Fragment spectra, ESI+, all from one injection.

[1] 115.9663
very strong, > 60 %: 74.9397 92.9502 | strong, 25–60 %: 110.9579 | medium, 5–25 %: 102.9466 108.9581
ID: Likely inorganic or metal-containing ion. Observed at 550 s.

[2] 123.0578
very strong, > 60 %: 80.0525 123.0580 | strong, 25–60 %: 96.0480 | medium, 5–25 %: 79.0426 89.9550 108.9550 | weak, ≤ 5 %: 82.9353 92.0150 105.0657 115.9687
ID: Mass differences fit HCN to 96.0480, HNCO to 80.0525. Observed at 548 s.

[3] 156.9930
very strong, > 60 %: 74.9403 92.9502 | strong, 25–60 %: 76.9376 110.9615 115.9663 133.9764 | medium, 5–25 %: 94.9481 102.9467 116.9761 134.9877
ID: Likely inorganic or metal-containing ion. Observed at 535 s.

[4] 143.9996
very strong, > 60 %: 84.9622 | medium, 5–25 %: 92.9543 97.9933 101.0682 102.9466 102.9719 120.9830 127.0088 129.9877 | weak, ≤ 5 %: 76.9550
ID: Likely inorganic or metal-containing ion. This scan alone may not settle the call. Observed at 551 s.

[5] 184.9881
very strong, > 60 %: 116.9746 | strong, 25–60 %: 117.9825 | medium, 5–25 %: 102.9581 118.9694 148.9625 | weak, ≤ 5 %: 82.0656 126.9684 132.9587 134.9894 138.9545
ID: Likely inorganic or metal-containing ion. Observed at 534 s.

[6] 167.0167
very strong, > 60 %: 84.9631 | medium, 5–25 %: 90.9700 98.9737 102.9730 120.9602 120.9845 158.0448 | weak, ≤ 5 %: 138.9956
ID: Likely inorganic or metal-containing ion. Observed at 545 s.

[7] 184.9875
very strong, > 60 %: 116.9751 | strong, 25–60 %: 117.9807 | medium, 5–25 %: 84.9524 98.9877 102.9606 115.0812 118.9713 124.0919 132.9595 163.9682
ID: Likely inorganic or metal-containing ion. This scan alone may not settle the call. Observed at 533 s.

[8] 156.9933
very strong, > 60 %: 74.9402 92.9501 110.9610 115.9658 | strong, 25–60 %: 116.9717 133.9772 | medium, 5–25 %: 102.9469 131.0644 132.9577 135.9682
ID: Likely inorganic or metal-containing ion. Observed at 536 s.

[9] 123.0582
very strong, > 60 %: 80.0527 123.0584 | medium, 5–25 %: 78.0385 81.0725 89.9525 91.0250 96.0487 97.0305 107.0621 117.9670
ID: Mass differences fit HNCO to 80.0527. Observed at 547 s.

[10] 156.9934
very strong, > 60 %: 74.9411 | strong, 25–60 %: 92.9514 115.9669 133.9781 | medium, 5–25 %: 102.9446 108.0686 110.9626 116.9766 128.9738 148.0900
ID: Likely inorganic or metal-containing ion. Observed at 532 s.

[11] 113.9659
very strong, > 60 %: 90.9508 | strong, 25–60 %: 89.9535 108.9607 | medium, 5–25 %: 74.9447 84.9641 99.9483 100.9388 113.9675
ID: Likely inorganic or metal-containing ion. Observed at 552 s.

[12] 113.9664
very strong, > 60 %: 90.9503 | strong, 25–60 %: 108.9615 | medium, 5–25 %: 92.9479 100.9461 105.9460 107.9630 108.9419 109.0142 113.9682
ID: Likely inorganic or metal-containing ion. This scan alone may not settle the call. Observed at 553 s.

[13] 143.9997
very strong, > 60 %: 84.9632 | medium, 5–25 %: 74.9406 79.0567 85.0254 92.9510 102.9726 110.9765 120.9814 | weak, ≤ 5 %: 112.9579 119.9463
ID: Likely inorganic or metal-containing ion. This scan alone may not settle the call. Observed at 550 s.

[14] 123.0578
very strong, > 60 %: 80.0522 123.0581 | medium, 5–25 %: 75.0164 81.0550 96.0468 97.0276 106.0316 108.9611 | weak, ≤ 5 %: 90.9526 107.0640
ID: Mass differences fit NH3 to 106.0316, HCN to 96.0468, HNCO to 80.0522. Observed at 552 s.

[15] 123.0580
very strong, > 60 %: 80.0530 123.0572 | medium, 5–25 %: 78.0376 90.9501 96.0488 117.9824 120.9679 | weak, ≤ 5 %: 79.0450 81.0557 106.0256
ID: Mass differences fit HNCO to 80.0530, CH3NO to 78.0376. Observed at 549 s.

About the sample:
Instrument: maXis
Study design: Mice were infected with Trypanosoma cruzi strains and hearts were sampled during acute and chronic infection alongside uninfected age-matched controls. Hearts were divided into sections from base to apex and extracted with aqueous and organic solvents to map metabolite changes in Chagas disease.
This injection: run type: pooled QC
Data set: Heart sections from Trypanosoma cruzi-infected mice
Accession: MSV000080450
